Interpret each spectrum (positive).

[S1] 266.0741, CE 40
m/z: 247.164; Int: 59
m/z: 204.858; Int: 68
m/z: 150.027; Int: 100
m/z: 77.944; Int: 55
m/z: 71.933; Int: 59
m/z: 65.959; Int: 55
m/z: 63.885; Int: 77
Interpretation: Ion formula probably C9H13N3NaO5+. A better scan would help confirm this. Much of the strong signal is not assigned to this ion. Elutes at 2.4 min.

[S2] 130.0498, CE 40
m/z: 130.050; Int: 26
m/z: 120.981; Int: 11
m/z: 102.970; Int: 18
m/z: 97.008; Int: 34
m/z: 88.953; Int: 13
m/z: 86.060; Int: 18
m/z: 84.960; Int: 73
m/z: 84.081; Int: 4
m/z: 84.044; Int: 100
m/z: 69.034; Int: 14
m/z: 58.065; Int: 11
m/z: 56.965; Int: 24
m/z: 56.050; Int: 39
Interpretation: Ion formula probably C5H8NO3+. Confidence 0.82. Elutes at 2.4 min.
Assigned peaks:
56.050: C3H6N+ (loss of C2H2O3)
58.065: C3H8N+ (loss of C2O3)
69.034: C4H5O+ (loss of CH3NO2)
84.044: C4H6NO+ (loss of CH2O2)
86.060: C4H8NO+ (loss of CO2)
130.050: C5H8NO3+ (precursor)

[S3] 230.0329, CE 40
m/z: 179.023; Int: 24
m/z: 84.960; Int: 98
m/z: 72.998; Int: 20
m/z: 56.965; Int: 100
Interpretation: Reads as inorganic or metal-containing ion. Confidence 0.80. Elutes at 2.4 min.

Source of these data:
Organism: Canis lupus familiaris
Acquired on: Thermo Q Exactive Orbitrap
This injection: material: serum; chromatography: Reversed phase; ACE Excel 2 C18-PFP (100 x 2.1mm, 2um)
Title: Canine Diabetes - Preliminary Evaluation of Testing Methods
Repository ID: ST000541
